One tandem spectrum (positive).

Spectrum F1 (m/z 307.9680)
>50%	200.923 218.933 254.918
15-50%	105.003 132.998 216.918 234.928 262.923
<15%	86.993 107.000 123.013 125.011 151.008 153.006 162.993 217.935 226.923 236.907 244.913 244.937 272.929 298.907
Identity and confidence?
Likely inorganic or metal-containing ion. Estimated probability 0.65. Retention 88 s.

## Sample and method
Source: Sorghum bicolor
Mass spectrometer: Orbitrap Fusion
Study design: Sorghum root metabolomics in response to colonization by arbuscular mycorrhizal fungi. Two sorghum accessions were inoculated with different mycorrhizal species or a mixture, and compared with non-inoculated roots.
Method: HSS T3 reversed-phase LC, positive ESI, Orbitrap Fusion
Strain: accession PI29
Material: root
Study: Sorghum Root Metabolomics
MassIVE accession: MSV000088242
